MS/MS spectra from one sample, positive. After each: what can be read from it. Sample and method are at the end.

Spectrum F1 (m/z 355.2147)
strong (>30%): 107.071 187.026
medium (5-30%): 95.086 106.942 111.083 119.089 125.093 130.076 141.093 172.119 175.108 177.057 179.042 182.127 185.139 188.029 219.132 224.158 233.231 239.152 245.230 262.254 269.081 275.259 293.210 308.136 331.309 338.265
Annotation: Ion formula probably C16H35O6S+. This scan alone may not settle the call. Much of the strong signal is not assigned to this ion. tR 6.0 min.

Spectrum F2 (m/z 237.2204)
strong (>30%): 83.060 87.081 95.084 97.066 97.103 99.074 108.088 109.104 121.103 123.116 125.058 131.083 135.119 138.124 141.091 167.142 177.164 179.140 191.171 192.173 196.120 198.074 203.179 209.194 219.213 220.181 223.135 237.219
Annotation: Low-mass fragments fit 87.081 C5H11O+. tR 6.1 min.

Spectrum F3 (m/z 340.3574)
strong (>30%): 155.143 [C10H19O+] 340.357 [C22H46NO+ precursor]
medium (5-30%): 186.218
weak (<5%): 87.042 97.101 [C7H13+] 99.082 105.071 123.083 135.113 136.113 145.098 145.119 153.091 153.128 [C10H17O+] 156.143 181.117 205.157 212.242 236.210 248.193 256.125 256.271 263.163 299.184 307.222 321.276 323.259 338.262
Annotation: Ion formula probably C22H46NO+. (p = 0.59). tR 6.1 min.

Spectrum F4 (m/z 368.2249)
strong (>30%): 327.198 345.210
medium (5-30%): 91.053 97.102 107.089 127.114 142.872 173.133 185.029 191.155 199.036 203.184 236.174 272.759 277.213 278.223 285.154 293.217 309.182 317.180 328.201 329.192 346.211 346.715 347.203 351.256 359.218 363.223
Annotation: Low-mass fragments fit 173.133 C13H17+, 97.102 C7H13+. tR 6.0 min.

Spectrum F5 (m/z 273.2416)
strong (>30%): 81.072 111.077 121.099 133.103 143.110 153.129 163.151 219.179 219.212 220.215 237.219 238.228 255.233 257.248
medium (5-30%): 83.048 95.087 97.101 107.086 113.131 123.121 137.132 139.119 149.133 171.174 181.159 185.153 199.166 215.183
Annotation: Ion formula probably C16H33O3+. Much of the strong signal is not assigned to this ion. tR 6.0 min.

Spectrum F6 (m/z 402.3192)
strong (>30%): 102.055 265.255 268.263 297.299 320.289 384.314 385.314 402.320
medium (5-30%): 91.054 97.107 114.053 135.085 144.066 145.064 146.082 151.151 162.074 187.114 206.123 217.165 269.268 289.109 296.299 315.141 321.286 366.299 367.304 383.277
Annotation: Ion formula probably C22H44NO5+. This scan alone may not settle the call. tR 6.1 min.

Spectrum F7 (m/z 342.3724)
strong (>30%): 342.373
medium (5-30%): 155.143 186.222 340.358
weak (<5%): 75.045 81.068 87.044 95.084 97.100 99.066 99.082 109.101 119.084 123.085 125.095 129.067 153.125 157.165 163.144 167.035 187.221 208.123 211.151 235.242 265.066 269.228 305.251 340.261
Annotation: Ion formula probably C22H48NO+. This spectrum alone may not be enough to confirm it. tR 6.0 min.

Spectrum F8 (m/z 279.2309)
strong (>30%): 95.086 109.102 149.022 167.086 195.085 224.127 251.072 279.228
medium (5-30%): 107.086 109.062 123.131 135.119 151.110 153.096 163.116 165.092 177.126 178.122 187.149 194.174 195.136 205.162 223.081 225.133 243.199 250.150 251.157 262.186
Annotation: The ion is C18H31O2+. This scan alone may not settle the call. Much of the strong signal is not assigned to this ion. tR 6.1 min.

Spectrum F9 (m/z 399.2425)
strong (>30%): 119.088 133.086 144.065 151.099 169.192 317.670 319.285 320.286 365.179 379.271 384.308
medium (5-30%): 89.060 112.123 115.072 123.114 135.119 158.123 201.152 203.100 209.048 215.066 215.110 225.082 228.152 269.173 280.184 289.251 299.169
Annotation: The ion is C18H39O7S+. This scan alone may not settle the call. Much of the strong signal is not assigned to this ion. tR 6.0 min.

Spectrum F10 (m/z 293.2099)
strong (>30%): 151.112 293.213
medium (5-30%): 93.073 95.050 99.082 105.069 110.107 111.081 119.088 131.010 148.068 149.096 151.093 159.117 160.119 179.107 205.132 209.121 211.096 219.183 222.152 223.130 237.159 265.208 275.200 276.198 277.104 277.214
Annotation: Ion formula probably C18H29O3+. This scan alone may not settle the call. tR 5.9 min.

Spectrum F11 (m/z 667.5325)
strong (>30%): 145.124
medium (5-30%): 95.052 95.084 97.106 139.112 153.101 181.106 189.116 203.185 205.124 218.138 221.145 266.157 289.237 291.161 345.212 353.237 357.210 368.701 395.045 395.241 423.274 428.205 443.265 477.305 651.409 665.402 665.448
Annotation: Not annotated. tR 6.1 min.

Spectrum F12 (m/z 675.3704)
strong (>30%): 349.180
medium (5-30%): 135.078 [C7H12NaO+] 171.098 171.125 175.146 187.114 194.132 211.117 [C8H19O6+] 215.142 217.088 227.131 289.172 294.201 335.229 350.182 367.194 368.195 387.243 390.212 485.326 488.357 595.385 596.382 638.422 639.418 657.415 658.379 659.445
Annotation: Ion formula probably C36H60NaO6S2+. This ion alone may not settle the call. (p = 0.83). tR 6.1 min.

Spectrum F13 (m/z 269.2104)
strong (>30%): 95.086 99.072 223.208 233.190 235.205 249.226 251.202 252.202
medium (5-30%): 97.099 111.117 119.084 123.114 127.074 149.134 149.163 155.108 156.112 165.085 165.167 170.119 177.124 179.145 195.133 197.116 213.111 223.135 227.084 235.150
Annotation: Ion formula probably C16H29O3+. Much of the strong signal is not assigned to this ion. tR 6.0 min.

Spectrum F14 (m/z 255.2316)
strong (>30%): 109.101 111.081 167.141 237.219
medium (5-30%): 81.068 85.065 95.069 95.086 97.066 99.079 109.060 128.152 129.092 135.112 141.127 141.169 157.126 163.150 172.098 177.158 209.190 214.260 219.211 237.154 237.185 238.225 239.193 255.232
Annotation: The ion is C16H31O2+. tR 6.0 min.

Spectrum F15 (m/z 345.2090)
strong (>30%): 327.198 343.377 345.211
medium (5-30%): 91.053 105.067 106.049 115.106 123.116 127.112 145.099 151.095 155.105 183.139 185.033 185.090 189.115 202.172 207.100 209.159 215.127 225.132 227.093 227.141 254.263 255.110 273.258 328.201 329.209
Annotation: Precursor loses H2O to 327.198. Low-mass fragments fit 106.049 C3H8NO3+. tR 6.1 min.

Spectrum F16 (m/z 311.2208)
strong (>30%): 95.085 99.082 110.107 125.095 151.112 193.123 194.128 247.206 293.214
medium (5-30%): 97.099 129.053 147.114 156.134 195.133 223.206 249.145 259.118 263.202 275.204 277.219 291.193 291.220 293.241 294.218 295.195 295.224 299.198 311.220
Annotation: The ion is C18H31O4+. This scan alone may not settle the call. tR 6.0 min.

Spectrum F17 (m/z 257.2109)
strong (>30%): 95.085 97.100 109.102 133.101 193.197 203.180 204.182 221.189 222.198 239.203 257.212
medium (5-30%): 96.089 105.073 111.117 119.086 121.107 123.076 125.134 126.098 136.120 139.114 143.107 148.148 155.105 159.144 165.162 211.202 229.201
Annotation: The ion is C15H29O3+. tR 5.9 min.

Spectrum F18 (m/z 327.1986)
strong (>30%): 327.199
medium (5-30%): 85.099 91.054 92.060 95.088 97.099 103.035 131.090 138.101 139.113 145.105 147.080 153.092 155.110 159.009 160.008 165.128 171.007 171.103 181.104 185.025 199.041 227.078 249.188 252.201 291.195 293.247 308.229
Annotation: Ion formula probably C18H31O3S+. This scan alone may not settle the call. tR 6.0 min.

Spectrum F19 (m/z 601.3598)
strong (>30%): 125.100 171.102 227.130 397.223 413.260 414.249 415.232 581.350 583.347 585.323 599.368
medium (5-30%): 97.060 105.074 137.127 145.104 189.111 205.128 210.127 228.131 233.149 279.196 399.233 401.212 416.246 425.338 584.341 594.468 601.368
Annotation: Precursor loses H2O to 583.347, HF to 581.350. Low-mass fragments fit 171.102 C9H15O3+. tR 5.9 min.

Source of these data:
Listed for the study as a whole: Homo sapiens, environmental samples
Instrument: maXis
Preparation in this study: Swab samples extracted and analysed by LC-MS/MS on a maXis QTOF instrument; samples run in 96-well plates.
Material: house floor surface
Project: Amazon skin and environmental samples
MassIVE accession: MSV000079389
